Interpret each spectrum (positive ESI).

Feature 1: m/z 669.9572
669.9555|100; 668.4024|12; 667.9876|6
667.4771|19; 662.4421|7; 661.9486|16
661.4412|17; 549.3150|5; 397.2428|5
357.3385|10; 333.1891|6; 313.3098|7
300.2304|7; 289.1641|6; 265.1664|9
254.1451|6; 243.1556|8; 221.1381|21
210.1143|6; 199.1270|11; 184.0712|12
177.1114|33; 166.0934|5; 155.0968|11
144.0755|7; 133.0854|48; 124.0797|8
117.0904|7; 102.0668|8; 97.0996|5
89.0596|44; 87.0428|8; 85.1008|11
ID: Low-mass fragments fit 89.0596 C4H9O2+, 85.1008 C6H13+. Commonly read as 89.0596 (polyethylene glycol unit), though other structures fit. Formula: undetermined. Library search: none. Retention 7.4 min.

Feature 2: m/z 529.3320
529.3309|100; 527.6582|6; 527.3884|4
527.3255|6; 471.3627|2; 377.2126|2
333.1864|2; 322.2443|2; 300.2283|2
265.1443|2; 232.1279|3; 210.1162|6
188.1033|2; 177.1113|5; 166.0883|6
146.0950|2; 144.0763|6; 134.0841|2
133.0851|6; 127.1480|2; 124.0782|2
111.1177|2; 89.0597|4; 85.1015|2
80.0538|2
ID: Low-mass fragments fit 144.0763 C5H10N3O2+, 127.1480 C9H19+, 89.0597 C4H9O2+, 85.1015 C6H13+. Commonly read as 89.0597 (polyethylene glycol unit), though other structures fit. Formula: undetermined. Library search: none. Retention 7.3 min.

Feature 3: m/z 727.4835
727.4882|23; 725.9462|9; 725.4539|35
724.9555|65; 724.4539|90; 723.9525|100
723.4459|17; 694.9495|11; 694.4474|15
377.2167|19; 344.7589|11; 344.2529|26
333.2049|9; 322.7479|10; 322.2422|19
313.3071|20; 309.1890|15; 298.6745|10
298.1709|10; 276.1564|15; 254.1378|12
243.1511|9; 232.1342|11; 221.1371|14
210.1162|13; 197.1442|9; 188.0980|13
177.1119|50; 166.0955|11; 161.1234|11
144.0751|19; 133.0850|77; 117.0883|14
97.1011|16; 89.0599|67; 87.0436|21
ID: Low-mass fragments fit 97.1011 C7H13+, 89.0599 C4H9O2+, 87.0436 C4H7O2+. Commonly read as 89.0599 (polyethylene glycol unit), though other structures fit. Formula: undetermined. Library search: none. Retention 7.3 min.

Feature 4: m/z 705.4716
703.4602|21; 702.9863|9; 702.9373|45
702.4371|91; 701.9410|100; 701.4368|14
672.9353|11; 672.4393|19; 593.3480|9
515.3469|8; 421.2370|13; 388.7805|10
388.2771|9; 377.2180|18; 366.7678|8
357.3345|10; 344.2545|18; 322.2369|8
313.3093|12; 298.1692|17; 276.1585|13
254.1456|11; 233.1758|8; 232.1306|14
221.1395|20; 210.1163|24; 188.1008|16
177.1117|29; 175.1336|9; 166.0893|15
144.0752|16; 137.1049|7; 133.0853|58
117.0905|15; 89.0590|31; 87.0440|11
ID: Low-mass fragments fit 89.0590 C4H9O2+, 87.0440 C4H7O2+. Commonly read as 89.0590 (polyethylene glycol unit), though other structures fit. Formula: undetermined. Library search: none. Retention 7.3 min.

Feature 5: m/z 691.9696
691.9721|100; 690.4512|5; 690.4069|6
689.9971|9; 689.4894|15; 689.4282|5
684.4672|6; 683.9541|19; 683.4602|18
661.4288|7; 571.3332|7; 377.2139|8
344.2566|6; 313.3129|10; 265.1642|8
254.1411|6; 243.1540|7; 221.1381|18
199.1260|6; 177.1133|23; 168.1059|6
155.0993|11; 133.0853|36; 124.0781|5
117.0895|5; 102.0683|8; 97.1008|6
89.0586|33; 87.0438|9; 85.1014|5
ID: Low-mass fragments fit 97.1008 C7H13+, 87.0438 C4H7O2+, 85.1014 C6H13+. Formula: undetermined. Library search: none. Retention 7.4 min.

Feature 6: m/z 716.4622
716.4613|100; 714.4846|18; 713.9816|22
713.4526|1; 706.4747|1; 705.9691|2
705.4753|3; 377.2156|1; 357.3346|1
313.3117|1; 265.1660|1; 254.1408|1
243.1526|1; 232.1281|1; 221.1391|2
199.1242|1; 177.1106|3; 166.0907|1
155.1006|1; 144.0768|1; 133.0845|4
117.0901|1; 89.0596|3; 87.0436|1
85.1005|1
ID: Tentative composition C34H70NO12S+. A better scan would help confirm this. Retention 7.3 min.

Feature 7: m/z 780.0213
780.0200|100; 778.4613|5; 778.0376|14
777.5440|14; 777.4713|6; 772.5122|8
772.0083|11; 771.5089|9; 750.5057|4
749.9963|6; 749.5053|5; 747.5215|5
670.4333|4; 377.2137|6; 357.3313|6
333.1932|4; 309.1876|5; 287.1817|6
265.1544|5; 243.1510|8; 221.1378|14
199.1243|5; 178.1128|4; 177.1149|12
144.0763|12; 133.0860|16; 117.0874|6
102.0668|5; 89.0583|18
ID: Low-mass fragments fit 144.0763 C5H10N3O2+, 133.0860 C6H13O3+. Commonly read as 133.0860 (polyethylene glycol unit), though other structures fit. Formula: undetermined. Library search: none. Retention 7.3 min.

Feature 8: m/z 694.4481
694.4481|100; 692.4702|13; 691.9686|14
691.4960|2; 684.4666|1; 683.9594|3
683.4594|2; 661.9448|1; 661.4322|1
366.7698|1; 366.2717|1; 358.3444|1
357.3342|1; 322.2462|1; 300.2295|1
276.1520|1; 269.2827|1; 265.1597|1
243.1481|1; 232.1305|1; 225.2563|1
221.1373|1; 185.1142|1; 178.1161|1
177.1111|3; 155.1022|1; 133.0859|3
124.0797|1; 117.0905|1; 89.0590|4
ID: Low-mass fragments fit 133.0859 C6H13O3+, 89.0590 C4H9O2+. Commonly read as 133.0859 (polyethylene glycol unit), 89.0590 (polyethylene glycol unit), though other structures fit. Formula: undetermined. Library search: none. Retention 7.4 min.
